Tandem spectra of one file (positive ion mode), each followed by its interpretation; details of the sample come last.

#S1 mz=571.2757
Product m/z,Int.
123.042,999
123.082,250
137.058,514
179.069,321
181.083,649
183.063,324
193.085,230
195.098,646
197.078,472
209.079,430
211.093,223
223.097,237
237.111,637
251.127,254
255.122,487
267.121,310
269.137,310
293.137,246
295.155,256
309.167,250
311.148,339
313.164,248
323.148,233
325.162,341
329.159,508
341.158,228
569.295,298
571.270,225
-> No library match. Formula: undetermined. Retention time: 547 s.

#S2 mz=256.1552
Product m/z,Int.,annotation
81.071,87,C6H9+
83.087,75,C6H11+
85.028,74,C4H5O2+
91.053,145,C7H7+
95.084,208,C7H11+
97.064,142,C6H9O+
98.066,95,
109.100,140,C8H13+
111.046,92,
111.080,74,C7H11O+
119.087,66,C9H11+
121.101,148,C9H13+
123.080,375,
124.083,72,
133.101,92,C10H13+
135.114,77,
137.096,999,C9H13O+
138.098,203,
139.075,434,C8H11O2+
145.101,68,C11H13+
149.093,69,
149.134,102,C11H17+
151.077,108,
159.120,77,
161.101,85,
163.073,76,
175.149,73,
179.107,294,C11H15O2+ loss of C2H7NO2
-> The ion is C13H22NO4+. A better scan would help confirm this. Confidence 0.95. Retention time: 539 s.

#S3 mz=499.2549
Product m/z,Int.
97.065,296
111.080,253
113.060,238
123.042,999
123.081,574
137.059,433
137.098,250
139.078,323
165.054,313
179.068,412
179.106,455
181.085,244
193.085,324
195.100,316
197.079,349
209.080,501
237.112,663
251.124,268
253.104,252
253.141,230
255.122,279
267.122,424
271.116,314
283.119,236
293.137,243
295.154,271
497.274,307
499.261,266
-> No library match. Tentative formulas, best first: C25H39O10+ (91% of fragment height). Retention time: 464 s.

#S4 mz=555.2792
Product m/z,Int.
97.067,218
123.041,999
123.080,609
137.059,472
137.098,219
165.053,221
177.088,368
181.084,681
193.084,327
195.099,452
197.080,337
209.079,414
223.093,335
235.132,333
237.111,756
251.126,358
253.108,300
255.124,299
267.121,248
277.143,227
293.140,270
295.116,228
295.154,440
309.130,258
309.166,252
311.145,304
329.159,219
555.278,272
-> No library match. Formula: undetermined. Retention time: 566 s.

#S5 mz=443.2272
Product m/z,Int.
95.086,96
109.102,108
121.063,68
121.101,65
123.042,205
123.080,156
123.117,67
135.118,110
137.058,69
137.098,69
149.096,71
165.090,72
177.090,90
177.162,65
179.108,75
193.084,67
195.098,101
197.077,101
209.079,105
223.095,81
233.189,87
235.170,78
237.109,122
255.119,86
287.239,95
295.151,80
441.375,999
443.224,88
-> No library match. Formula: undetermined. By mass alone: 135.118 C10H15+, 123.117 C9H15+, 109.102 C8H13+, 95.086 C7H11+. Retention time: 527 s.

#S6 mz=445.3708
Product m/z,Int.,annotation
95.086,145,C7H11+
97.065,104,C6H9O+
109.065,115,C7H9O+
109.100,108,C8H13+
113.063,101,
121.101,115,C9H13+
123.042,196,C7H7O2+
123.081,218,
125.096,117,C8H13O+
137.095,136,C9H13O+
139.076,95,C8H11O2+
149.097,150,C10H13O+
165.092,999,C10H13O2+
166.093,131,
177.091,294,C11H13O2+
179.068,113,C10H11O3+
181.084,113,C10H13O3+
183.063,99,
191.108,147,C12H15O2+
195.099,162,C11H15O3+
197.077,151,
203.108,209,C13H15O2+
205.126,176,
209.079,133,
237.111,192,
255.122,263,
427.361,104,
443.226,117,
-> Tentative composition C29H49O3+. A better scan would help confirm this. Confidence 0.78. Retention time: 485 s.

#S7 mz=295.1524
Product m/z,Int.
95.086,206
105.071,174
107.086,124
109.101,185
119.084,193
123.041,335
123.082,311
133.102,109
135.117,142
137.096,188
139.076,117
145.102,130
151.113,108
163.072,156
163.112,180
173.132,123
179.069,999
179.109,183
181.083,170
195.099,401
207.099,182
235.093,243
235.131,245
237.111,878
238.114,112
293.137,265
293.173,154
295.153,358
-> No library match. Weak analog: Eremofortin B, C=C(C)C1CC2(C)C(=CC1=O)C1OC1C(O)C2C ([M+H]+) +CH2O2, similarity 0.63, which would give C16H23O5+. Formula: undetermined. Losses from the precursor: C2H4O2 to 235.131, C5H8O4 to 163.112, C6H10O5 to 133.102. By mass alone: 151.113 C10H15O+, 135.117 C10H15+, 107.086 C8H11+. Retention time: 544 s.

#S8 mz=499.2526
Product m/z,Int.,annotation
121.062,294,
123.042,999,C5H8NaO2+
123.080,897,
137.057,442,
163.074,215,
179.067,284,C8H12NaO3+
179.105,263,
181.084,943,
193.084,403,
195.099,500,
197.080,302,
209.078,489,
221.116,226,
223.094,370,
235.132,269,
237.111,779,
251.125,443,
253.106,319,
253.142,237,
255.122,563,
267.122,245,
283.118,253,C14H19O6+
293.138,255,C14H22NaO5+
295.151,352,
309.165,239,
311.147,276,
497.272,386,
499.255,297,C23H40NaO10+ (precursor)
-> Tentative composition C23H40NaO10+. Confidence 0.56. Retention time: 566 s.

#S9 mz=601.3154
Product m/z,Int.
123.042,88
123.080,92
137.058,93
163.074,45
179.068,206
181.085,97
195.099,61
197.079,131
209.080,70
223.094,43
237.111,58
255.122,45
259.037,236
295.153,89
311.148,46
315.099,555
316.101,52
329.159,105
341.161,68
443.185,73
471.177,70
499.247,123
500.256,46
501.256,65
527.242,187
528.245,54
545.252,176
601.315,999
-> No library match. Tentative formulas, best first: C37H45O7+ (100% of fragment height). Losses from the precursor: C4H8 to 545.252. Retention time: 482 s.

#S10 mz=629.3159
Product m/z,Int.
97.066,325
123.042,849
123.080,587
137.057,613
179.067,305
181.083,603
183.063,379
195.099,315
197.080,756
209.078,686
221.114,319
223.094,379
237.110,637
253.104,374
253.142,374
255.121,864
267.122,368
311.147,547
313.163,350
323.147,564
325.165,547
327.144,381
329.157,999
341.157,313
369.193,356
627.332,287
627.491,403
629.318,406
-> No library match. Tentative formulas, best first: C31H49O13+ (90% of fragment height). Retention time: 559 s.

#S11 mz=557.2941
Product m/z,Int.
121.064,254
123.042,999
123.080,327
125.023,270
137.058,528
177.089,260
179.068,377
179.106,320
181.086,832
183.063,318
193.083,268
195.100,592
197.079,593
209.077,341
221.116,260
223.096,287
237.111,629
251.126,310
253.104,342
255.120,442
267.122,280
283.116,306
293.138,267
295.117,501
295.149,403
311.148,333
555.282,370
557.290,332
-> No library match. Tentative formulas, best first: C28H45O11+ (96% of fragment height). Retention time: 537 s.

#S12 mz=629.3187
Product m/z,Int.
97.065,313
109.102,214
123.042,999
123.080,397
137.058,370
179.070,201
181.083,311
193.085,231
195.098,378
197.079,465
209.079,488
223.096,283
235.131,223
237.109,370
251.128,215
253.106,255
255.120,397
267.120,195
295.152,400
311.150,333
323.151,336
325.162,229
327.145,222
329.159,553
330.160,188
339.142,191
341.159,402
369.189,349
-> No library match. Formula: undetermined. By mass alone: 109.102 C8H13+. Retention time: 508 s.

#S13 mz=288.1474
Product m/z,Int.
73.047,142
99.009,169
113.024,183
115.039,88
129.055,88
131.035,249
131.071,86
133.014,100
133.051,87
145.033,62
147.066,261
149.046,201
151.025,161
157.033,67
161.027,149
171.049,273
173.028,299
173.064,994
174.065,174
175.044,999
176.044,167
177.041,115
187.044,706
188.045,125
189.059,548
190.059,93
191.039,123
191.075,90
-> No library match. Formula: undetermined. By mass alone: 113.024 C5H5O3+, 99.009 C4H3O3+. Retention time: 462 s.

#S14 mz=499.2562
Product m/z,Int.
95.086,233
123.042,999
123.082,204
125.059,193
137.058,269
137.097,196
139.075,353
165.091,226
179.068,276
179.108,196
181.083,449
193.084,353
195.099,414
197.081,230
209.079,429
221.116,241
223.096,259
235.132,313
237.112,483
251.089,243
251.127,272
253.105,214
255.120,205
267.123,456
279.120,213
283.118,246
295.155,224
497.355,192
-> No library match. Formula: undetermined. Retention time: 456 s.

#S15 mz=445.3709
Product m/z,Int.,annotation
97.064,81,C6H9O+
99.047,55,
109.065,56,C7H9O+
109.102,82,C8H13+
121.104,61,
123.042,114,C7H7O2+
123.081,107,
135.083,49,
137.059,66,C8H9O2+
137.098,101,
139.076,50,C8H11O2+
149.095,92,C10H13O+
151.076,91,C9H11O2+
163.112,152,C11H15O+
165.091,999,C10H13O2+
166.095,106,
175.112,99,C12H15O+
177.092,120,C11H13O2+
181.083,78,C10H13O3+
189.126,50,C13H17O+
191.107,192,C12H15O2+
195.100,49,C11H15O3+
203.109,76,
205.124,142,C13H17O2+
219.139,62,C14H19O2+
237.110,124,
255.122,98,
445.369,58,C29H49O3+ (precursor)
-> Likely formula C29H48O3 ([M+H]+, ion C29H49O3+). Class: Prenol lipids. A better scan would help confirm this. Confidence 0.75. Retention time: 492 s.
Candidates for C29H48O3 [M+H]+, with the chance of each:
- C=C(C)CCCC(C)CCCC(C)CCCC(C)(O)CCC1=C(C)C(=O)C(C)=C(C)C1=O 0.06
- Cc1c(C)c2c(c(C=O)c1O)CCC(C)(CCCC(C)CCCC(C)CCCC(C)C)O2 0.06
- Cc1c(C)c2c(c(C)c1O)CCC(C)(CCCC(C)CCCC(C)CCCC(C)C=O)O2 (in silico) 0.04
- Cc1c(C)c2c(c(C)c1O)CCC(C)(CCCC(C)CCCC(C)CCCC1(C)CO1)O2 (in silico) 0.04
- not listed 0.80

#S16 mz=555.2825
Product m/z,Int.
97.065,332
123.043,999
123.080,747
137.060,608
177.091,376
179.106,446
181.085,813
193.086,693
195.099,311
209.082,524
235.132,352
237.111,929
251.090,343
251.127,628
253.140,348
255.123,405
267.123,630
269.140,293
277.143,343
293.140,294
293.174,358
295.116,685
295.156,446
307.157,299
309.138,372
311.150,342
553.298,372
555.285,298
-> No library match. Formula: undetermined. Retention time: 463 s.

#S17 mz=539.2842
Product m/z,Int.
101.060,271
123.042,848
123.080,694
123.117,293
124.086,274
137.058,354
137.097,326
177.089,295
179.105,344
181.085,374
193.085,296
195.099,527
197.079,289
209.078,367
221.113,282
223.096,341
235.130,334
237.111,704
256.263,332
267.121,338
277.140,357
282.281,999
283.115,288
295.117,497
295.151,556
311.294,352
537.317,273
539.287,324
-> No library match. Formula: undetermined. By mass alone: 137.097 C9H13O+, 123.117 C9H15+. Retention time: 575 s.

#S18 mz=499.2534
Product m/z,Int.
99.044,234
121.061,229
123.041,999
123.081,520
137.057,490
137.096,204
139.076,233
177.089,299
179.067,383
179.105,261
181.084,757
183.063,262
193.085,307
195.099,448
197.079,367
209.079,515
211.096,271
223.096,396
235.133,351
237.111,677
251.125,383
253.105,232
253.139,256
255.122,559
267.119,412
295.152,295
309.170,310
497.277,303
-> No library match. Formula: undetermined. Retention time: 535 s.

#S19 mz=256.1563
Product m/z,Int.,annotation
95.085,82,C7H11+
97.064,70,C6H9O+
98.060,60,C5H8NO+
99.043,42,C5H7O2+
107.085,48,C8H11+
109.065,44,C7H9O+
109.101,161,C8H13+
111.078,69,C7H11O+
119.086,100,C9H11+
121.101,119,C9H13+
122.097,51,C8H12N+
123.081,135,
124.085,43,
133.064,59,C9H9O+
133.101,53,C10H13+
135.078,81,
135.116,54,C10H15+
137.097,999,C9H13O+
138.096,43,
139.076,98,C8H11O2+
144.094,50,
147.117,42,C11H15+
149.096,59,C10H13O+
159.117,55,C12H15+ loss of CH7NO4
161.099,61,
163.114,105,
179.108,186,
191.108,43,C12H15O2+ loss of CH7NO2
-> The ion is C13H22NO4+. A better scan would help confirm this. Confidence 0.91. Retention time: 523 s.

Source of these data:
Sample origin: Homo sapiens
Mass spectrometer: maXis
Extract: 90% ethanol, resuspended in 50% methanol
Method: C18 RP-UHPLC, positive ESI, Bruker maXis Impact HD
Material: feces (swab extract)
Data set: feeding study
Accession: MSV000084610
